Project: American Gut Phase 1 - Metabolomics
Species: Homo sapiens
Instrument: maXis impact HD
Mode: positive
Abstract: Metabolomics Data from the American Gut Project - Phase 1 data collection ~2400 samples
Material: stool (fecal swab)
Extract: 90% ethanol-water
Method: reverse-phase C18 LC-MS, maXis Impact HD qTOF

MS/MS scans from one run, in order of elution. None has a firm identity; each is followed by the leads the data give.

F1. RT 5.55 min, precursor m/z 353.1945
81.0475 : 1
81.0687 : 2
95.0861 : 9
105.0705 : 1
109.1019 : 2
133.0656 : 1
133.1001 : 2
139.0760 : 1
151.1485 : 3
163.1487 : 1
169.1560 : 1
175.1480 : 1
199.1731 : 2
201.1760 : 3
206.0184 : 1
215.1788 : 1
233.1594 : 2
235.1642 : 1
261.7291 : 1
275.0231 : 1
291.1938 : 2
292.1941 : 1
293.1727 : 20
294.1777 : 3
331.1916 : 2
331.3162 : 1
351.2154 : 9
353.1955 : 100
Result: Mass differences fit C2H4O2 to 293.1727. Fragments with one fitting formula: 151.1485 C11H19+, 109.1019 C8H13+, 105.0705 C8H9+, 95.0861 C7H11+. No formula scored well. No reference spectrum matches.

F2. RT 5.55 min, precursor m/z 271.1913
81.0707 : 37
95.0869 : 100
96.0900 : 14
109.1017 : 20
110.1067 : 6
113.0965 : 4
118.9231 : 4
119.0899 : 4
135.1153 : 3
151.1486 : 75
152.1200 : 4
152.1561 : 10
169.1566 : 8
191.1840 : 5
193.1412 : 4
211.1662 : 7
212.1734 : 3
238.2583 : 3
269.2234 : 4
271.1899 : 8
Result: Likely formula C15H26O4 ([M+H]+, ion C15H27O4+). This scan alone may not settle the call. Confidence 0.83.
Assigned peaks: 81.0707 = C6H9+; 109.1017 = C8H13+; 151.1486 = C11H19+; 271.1899 = C15H27O4+ (precursor)

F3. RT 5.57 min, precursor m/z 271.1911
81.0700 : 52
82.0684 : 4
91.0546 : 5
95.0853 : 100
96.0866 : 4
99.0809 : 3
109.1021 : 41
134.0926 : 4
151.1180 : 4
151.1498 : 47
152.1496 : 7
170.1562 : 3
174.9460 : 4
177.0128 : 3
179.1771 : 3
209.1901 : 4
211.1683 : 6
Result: Likely formula C15H26O4 ([M+H]+, ion C15H27O4+). This scan alone may not settle the call. Confidence 0.85.
Assigned peaks: 81.0700 = C6H9+; 91.0546 = C7H7+; 95.0853 = C7H11+; 209.1901 = C14H25O+ (loss of CH2O3); 211.1683 = C13H23O2+ (loss of C2H4O2)

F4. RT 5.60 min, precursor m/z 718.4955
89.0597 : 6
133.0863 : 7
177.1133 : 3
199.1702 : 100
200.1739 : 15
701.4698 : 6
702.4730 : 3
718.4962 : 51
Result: Ion formula probably C34H72NO14+. This ion alone may not settle the call.

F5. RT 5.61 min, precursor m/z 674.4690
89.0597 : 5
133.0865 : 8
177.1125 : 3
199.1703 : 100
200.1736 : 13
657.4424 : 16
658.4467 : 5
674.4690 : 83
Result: Composition C32H68NO13+; not identified further.

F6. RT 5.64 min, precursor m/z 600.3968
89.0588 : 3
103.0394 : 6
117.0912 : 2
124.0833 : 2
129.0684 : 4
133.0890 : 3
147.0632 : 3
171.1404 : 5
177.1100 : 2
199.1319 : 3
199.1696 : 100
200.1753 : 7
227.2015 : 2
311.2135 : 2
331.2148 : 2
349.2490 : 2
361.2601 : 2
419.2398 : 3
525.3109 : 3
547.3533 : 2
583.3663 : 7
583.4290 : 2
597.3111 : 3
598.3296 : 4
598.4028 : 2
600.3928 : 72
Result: Likely CCCCCCCCCC(=O)OCCOCCOCCOCCOCCOCCOCCOCCOCC(=O)O (C28H54O12, [M+NH4]+). Likely class: Carboxylic acids and derivatives. Confidence 0.76.
Assigned peaks: 103.0394 = C4H7O3+ (*CCOCC(=O)O); 199.1696 = C12H23O2+ (*CCOC(=O)CCCCCCCCC); 583.3663 = C28H55O12+ (loss of NH3); 600.3928 = C28H58NO12+ (precursor)
Chance of each structure for C28H54O12 [M+NH4]+: CCCCCCCCCC(=O)OCCOCCOCCOCCOCCOCCOCCOCCOCC(=O)O, p=76%; not listed, p=24%

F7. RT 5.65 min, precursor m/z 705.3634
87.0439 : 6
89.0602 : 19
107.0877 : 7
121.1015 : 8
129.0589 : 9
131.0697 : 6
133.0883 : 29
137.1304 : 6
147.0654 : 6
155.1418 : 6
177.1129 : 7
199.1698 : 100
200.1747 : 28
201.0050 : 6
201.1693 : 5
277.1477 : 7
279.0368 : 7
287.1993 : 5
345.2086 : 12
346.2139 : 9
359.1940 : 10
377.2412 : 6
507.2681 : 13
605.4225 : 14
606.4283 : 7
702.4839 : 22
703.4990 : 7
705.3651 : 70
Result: Fragments with one fitting formula: 121.1015 C9H13+, 89.0602 C4H9O2+, 87.0439 C4H7O2+. No formula scored well. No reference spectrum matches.

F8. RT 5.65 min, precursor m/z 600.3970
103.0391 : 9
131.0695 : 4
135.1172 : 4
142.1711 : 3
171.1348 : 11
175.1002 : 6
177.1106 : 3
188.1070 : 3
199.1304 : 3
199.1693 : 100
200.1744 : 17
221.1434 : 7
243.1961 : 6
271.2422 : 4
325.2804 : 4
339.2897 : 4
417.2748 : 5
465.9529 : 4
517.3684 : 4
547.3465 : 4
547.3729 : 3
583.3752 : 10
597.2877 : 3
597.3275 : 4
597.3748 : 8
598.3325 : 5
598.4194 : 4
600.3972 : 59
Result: Likely CCCCCCCCCC(=O)OCCOCCOCCOCCOCCOCCOCCOCCOCC(=O)O (C28H54O12, [M+NH4]+). Likely class: Carboxylic acids and derivatives. This scan alone may not settle the call. Confidence 0.75.
Assigned peaks: 103.0391 = C4H7O3+ (*CCOCC(=O)O); 199.1693 = C12H23O2+ (*CCOC(=O)CCCCCCCCC); 243.1961 = C14H27O3+ (*CCOCCOC(=O)CCCCCCCCC); 271.2422 = C20H31+; 600.3972 = C28H58NO12+ (precursor)
Chance of each structure for C28H54O12 [M+NH4]+: CCCCCCCCCC(=O)OCCOCCOCCOCCOCCOCCOCCOCCOCC(=O)O, p=75%; not listed, p=25%

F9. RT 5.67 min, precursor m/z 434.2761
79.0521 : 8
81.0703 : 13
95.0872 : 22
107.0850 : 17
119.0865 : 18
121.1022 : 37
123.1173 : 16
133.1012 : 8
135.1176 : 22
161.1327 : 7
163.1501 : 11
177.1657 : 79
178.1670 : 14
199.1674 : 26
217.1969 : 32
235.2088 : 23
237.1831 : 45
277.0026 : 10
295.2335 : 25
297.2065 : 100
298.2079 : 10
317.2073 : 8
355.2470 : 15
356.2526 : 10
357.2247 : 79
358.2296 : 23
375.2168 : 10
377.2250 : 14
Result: Composition C21H40NO8+; not identified further. This scan alone may not settle the call.

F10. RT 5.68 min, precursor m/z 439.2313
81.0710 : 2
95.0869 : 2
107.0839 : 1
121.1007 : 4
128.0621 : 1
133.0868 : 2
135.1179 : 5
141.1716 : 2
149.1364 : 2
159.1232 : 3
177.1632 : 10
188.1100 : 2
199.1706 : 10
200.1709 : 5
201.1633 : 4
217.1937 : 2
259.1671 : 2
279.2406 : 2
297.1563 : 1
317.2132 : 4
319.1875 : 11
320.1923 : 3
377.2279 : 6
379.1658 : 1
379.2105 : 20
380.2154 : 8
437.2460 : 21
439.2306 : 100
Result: Likely formula C21H36O8 ([M+Na]+, ion C21H36NaO8+). Likely class: Carboxylic acids and derivatives. Confidence 0.95.
Assigned peaks: 121.1007 = C9H13+; 177.1632 = C13H21+; 201.1633 = C15H21+; 217.1937 = C16H25+; 259.1671 = C15H24NaO2+; 319.1875 = C17H28NaO4+; 377.2279 = C20H34NaO5+ (loss of CH2O3); 439.2306 = C21H36NaO8+ (precursor)

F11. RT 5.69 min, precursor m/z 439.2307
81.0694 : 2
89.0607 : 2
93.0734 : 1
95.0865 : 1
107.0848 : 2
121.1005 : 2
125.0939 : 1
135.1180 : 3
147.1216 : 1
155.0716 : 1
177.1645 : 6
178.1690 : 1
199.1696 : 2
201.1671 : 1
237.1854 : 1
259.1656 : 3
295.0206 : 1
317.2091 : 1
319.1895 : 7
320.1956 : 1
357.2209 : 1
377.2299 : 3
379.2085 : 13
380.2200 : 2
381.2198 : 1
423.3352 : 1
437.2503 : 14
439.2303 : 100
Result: Likely formula C21H36O8 ([M+Na]+, ion C21H36NaO8+). Confidence 0.97.
Assigned peaks: 81.0694 = C6H9+; 107.0848 = C8H11+; 121.1005 = C9H13+; 125.0939 = C6H14NaO+; 177.1645 = C13H21+; 199.1696 = C12H23O2+; 237.1854 = C15H25O2+; 259.1656 = C15H24NaO2+; 319.1895 = C19H27O4+; 377.2299 = C20H34NaO5+ (loss of CH2O3); 379.2085 = C19H32NaO6+ (loss of C2H4O2); 380.2200 = C21H32O6+•; 439.2303 = C21H36NaO8+ (precursor)

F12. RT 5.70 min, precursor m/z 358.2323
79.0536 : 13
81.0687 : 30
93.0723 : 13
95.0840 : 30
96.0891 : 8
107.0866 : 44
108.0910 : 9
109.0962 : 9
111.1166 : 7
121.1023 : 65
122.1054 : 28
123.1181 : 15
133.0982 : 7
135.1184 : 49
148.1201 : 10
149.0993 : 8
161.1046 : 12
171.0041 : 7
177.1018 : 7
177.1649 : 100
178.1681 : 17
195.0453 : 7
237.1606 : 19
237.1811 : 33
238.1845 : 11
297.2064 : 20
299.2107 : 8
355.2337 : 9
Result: Fragments with one fitting formula: 111.1166 C8H15+, 79.0536 C6H7+. No formula scored well. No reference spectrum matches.

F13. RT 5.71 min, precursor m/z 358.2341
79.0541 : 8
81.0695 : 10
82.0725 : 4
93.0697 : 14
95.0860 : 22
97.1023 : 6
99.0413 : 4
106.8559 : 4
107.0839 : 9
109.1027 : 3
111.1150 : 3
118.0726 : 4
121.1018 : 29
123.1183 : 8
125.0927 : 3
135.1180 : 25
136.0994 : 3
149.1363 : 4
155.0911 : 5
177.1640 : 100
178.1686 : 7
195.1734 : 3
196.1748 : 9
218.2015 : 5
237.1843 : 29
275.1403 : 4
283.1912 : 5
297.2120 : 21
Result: Fragments with one fitting formula: 121.1018 C9H13+, 95.0860 C7H11+, 93.0697 C7H9+, 81.0695 C6H9+, 79.0541 C6H7+. Candidate ion formulas, none certain: C17H32N3O5+ (score 0.10, explains 59%). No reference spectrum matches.

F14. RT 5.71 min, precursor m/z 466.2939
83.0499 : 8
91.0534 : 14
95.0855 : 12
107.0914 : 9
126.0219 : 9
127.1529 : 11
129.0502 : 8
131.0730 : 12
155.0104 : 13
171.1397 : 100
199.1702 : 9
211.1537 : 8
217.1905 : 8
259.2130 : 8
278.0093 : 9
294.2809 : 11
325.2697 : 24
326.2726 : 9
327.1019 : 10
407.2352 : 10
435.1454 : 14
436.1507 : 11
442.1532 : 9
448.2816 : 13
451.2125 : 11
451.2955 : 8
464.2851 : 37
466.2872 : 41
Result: Composition C22H45NO7P+; not identified further. This scan alone may not settle the call.

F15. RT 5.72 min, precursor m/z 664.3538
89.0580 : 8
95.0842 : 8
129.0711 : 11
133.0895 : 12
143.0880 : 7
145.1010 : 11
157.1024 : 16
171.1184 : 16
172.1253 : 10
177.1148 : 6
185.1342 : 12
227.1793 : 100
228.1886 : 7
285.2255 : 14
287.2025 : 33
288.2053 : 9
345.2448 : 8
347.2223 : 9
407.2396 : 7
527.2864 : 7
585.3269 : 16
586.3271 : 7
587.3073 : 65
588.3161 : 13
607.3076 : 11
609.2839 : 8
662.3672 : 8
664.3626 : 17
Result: Ion formula probably C31H54NO14+. This ion alone may not settle the call. Confidence 0.76.
Assigned peaks: 145.1010 = C11H13+; 227.1793 = C17H23+; 347.2223 = C21H31O4+; 407.2396 = C23H35O6+; 585.3269 = C30H49O11+ (loss of CH5NO3); 587.3073 = C29H47O12+ (loss of C2H7NO2); 588.3161 = C29H48O12+•

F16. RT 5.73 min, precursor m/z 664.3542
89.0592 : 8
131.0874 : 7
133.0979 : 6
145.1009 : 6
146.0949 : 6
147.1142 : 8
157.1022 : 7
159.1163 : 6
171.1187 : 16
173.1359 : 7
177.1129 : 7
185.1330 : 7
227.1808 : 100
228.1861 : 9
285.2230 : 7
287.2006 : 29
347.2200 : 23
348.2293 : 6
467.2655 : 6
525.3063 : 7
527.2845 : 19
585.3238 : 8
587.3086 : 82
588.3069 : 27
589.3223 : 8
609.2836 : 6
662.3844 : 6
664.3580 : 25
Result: Ion formula probably C31H54NO14+. This ion alone may not settle the call. Confidence 0.73.
Assigned peaks: 89.0592 = C4H9O2+; 145.1009 = C11H13+; 159.1163 = C12H15+; 185.1330 = C14H17+; 287.2006 = C19H27O2+; 347.2200 = C21H31O4+; 525.3063 = C28H45O9+; 527.2845 = C27H43O10+; 585.3238 = C30H49O11+ (loss of CH5NO3); 587.3086 = C29H47O12+ (loss of C2H7NO2); 589.3223 = C29H49O12+ (loss of C2H5NO2); 664.3580 = C31H54NO14+ (precursor)

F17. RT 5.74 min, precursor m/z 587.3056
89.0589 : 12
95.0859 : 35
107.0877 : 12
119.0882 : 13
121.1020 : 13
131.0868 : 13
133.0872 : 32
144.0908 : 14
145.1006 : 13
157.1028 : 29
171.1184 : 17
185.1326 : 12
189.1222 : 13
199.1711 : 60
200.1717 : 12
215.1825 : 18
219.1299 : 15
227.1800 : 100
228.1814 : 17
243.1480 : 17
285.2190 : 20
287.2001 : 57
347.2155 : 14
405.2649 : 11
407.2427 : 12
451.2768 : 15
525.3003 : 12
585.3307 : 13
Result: Ion formula probably C29H47O12+. This scan alone may not settle the call.

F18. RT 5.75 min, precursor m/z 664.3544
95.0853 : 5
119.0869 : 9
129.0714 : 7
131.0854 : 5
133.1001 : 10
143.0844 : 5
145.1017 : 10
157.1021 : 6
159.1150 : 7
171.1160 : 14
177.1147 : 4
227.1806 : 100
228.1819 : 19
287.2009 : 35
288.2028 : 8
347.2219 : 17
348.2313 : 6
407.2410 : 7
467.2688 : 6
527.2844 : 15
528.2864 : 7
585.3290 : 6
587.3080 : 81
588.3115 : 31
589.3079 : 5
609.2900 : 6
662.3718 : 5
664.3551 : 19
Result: Ion formula probably C31H54NO14+. This ion alone may not settle the call. Confidence 0.77.
Assigned peaks: 95.0853 = C7H11+; 131.0854 = C10H11+; 143.0844 = C11H11+; 145.1017 = C11H13+; 171.1160 = C13H15+; 287.2009 = C19H27O2+; 347.2219 = C21H31O4+; 348.2313 = C24H30NO+; 407.2410 = C23H35O6+; 527.2844 = C27H43O10+; 585.3290 = C30H49O11+ (loss of CH5NO3); 587.3080 = C29H47O12+ (loss of C2H7NO2); 664.3551 = C31H54NO14+ (precursor)

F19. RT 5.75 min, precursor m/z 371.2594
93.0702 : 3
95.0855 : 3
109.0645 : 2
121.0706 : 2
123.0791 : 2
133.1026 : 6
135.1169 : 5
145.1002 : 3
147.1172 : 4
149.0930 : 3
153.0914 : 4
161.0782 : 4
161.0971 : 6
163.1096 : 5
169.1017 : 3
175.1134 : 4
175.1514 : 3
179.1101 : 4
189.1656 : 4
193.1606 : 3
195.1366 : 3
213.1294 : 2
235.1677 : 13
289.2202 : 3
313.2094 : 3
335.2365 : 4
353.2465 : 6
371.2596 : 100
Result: Composition C24H35O3+; not identified further.
